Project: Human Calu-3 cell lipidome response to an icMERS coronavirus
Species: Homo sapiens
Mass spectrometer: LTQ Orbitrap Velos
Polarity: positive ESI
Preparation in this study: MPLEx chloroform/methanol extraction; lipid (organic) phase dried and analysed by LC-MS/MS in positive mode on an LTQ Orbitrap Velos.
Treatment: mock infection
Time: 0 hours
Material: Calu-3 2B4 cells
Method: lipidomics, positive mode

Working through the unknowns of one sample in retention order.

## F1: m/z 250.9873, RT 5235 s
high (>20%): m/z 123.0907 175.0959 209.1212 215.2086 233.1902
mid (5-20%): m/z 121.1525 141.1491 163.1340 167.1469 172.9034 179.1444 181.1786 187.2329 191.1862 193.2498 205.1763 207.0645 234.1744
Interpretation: Reads as inorganic or metal-containing ion. A better scan would help confirm this. Estimated probability 0.78.

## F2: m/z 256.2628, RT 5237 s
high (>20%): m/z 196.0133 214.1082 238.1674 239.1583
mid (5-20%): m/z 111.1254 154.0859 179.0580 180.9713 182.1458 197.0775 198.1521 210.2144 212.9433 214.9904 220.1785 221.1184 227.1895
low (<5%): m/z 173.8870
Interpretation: Ion formula probably C16H34NO+. Much of the strong signal is not assigned to this ion.

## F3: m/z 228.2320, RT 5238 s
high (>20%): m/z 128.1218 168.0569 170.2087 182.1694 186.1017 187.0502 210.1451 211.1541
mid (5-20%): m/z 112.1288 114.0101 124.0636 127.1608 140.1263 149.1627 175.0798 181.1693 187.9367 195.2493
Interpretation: Ion formula probably C14H30NO+. A better scan would help confirm this. Much of the strong signal is not assigned to this ion.

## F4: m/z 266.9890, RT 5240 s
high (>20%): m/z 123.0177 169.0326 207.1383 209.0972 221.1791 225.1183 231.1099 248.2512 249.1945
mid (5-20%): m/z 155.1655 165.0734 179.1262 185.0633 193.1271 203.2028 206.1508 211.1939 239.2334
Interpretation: Reads as inorganic or metal-containing ion. A better scan would help confirm this. Estimated probability 0.78.

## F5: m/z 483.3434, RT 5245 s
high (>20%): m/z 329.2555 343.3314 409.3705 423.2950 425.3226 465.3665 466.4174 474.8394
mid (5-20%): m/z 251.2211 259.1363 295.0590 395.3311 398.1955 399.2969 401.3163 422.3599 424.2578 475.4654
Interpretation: Ion formula probably C29H48NaO4+. This ion alone may not settle the call.

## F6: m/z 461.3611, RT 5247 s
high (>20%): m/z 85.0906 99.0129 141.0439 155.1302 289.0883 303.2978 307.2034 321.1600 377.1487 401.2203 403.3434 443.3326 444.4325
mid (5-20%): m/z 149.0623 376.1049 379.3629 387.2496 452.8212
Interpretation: Ion formula probably C29H49O4+. A better scan would help confirm this. Much of the strong signal is not assigned to this ion.

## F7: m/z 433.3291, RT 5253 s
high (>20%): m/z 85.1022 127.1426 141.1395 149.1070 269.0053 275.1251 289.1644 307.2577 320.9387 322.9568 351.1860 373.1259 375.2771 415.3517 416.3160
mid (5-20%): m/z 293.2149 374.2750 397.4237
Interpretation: Ion formula probably C27H45O4+. A better scan would help confirm this. Much of the strong signal is not assigned to this ion.

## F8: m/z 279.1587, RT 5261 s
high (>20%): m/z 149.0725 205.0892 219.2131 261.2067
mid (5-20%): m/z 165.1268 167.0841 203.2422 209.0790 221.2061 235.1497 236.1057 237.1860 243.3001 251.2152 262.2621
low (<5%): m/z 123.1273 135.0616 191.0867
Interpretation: The ion is C16H23O4+. A better scan would help confirm this. Much of the strong signal is not assigned to this ion.

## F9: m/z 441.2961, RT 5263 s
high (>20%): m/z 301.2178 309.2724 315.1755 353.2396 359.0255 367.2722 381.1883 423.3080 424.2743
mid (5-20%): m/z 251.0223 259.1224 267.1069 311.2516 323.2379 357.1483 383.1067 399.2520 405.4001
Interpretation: Ion formula probably C26H42NaO4+. A better scan would help confirm this.

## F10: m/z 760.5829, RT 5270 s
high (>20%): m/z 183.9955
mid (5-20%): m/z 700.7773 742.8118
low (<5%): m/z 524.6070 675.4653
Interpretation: Likely the lipid PC 34:1 (C42H82NO8P, [M+H]+). Estimated probability 0.74.

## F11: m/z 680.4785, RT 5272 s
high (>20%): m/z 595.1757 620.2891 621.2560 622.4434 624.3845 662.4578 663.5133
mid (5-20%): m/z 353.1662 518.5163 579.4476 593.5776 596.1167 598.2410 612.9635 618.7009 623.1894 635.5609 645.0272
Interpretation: Ion formula probably C42H67NO4P+. This ion alone may not settle the call.

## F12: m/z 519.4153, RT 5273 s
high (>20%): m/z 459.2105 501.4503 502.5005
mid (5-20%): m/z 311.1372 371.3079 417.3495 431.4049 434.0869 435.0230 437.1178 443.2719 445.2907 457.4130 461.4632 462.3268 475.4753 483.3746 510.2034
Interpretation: Ion formula probably C31H55N2O4+. A better scan would help confirm this. Much of the strong signal is not assigned to this ion.

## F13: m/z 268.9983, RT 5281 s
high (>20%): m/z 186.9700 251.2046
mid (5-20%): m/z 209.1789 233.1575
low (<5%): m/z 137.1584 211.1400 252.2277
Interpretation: Likely salt cluster ion: C6H9O6Na4+. A better scan would help confirm this. Estimated probability 0.95.

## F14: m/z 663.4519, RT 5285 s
high (>20%): m/z 495.2658 [C30H40O4P+] 551.3282 [C34H48O4P+]
mid (5-20%): m/z 439.2033 [C26H32O4P+] 607.3908 [C38H56O4P+]
Interpretation: [M+H]+ of C42H63O4P; best candidate, uncertain: Tris(2,4-di-tert-butylphenyl)phosphate, CC(C)(C)c1ccc(OP(=O)(Oc2ccc(C(C)(C)C)cc2C(C)(C)C)Oc2ccc(C(C)(C)C)cc2C(C)(C)C)c(C(C)(C)C)c1. Class: Organic phosphoric acids and derivatives. Estimated probability 0.54.
Ranked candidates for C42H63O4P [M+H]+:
  Tris(2,4-di-tert-butylphenyl)phosphate, CC(C)(C)c1ccc(OP(=O)(Oc2ccc(C(C)(C)C)cc2C(C)(C)C)Oc2ccc(C(C)(C)C)cc2C(C)(C)C)c(C(C)(C)C)c1 0.54
  tris(3,5-ditert-butylphenyl) phosphate, CC(C)(C)c1cc(OP(=O)(Oc2cc(C(C)(C)C)cc(C(C)(C)C)c2)Oc2cc(C(C)(C)C)cc(C(C)(C)C)c2)cc(C(C)(C)C)c1 0.04
  not listed 0.42

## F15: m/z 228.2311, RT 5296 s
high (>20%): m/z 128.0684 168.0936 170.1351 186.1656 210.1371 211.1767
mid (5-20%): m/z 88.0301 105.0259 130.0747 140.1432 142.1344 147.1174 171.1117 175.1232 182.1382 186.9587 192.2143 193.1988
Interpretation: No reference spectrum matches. Formula: undetermined. Low-mass fragments fit 140.1432 C9H18N+.

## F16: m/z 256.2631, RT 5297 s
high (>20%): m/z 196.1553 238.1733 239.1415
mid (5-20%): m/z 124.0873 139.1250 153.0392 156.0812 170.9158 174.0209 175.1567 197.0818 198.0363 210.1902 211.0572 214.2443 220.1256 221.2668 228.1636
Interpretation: Ion formula probably C16H34NO+. A better scan would help confirm this. Much of the strong signal is not assigned to this ion.

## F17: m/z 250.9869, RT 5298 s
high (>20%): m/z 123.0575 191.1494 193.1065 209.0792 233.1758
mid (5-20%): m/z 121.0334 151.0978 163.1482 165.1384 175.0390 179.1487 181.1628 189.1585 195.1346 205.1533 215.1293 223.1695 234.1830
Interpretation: Reads as inorganic or metal-containing ion. A better scan would help confirm this. Estimated probability 0.78.

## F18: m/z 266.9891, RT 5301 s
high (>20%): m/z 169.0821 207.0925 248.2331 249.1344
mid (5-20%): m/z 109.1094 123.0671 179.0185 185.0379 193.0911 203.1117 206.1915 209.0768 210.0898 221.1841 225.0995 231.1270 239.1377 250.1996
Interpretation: Reads as inorganic or metal-containing ion. A better scan would help confirm this. Estimated probability 0.78.

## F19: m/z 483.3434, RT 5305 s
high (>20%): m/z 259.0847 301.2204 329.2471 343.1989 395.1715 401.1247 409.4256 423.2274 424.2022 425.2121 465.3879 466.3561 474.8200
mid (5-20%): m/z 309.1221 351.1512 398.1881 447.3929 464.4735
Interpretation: The ion is C29H48NaO4+. A better scan would help confirm this.

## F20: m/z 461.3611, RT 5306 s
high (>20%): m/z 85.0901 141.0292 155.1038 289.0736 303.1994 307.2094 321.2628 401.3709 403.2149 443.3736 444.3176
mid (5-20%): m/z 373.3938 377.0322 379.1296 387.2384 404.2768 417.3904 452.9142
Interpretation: Ion formula probably C29H49O4+. A better scan would help confirm this. Much of the strong signal is not assigned to this ion.

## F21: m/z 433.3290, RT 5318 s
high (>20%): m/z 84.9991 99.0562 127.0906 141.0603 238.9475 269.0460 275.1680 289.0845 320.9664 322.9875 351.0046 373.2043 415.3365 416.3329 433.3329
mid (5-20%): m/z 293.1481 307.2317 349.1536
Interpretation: Ion formula probably C27H45O4+. A better scan would help confirm this. Much of the strong signal is not assigned to this ion.

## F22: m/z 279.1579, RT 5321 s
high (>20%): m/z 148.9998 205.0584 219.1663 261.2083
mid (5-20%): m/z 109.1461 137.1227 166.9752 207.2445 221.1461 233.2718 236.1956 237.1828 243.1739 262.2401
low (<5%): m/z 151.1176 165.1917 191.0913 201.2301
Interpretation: Ion formula probably C16H23O4+. A better scan would help confirm this. Much of the strong signal is not assigned to this ion.

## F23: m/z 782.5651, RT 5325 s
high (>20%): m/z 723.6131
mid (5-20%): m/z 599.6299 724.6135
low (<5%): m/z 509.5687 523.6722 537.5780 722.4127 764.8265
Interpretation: The ion is C42H82NNaO8P+. A better scan would help confirm this. Much of the strong signal is not assigned to this ion.

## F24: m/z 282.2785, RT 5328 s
high (>20%): m/z 247.2424 [C18H31+] 265.2529 [C18H33O+] 282.2794 [precursor]
mid (5-20%): m/z 95.0854 [C7H11+] 97.1011 [C7H13+] 100.0755 [C5H10NO+] 109.1012 [C8H13+] 111.0805 [C7H11O+] 111.1168 [C8H15+] 114.0914 [C6H12NO+] 121.1013 [C9H13+] 128.1071 [C7H14NO+] 135.1170 [C10H15+] 142.1228 [C8H16NO+] 149.1327 [C11H17+] 156.1385 [C9H18NO+] 163.1484
low (<5%): m/z 125.0962 [C8H13O+]
Interpretation: Tentatively the lipid FA 18:1 amide (C18H35NO, [M+H]+). Estimated probability 0.61.

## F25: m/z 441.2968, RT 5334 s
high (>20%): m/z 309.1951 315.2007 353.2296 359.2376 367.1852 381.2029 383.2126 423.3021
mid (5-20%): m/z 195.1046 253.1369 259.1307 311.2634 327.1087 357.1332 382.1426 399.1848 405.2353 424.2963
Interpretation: Ion formula probably C28H41O4+. A better scan would help confirm this.
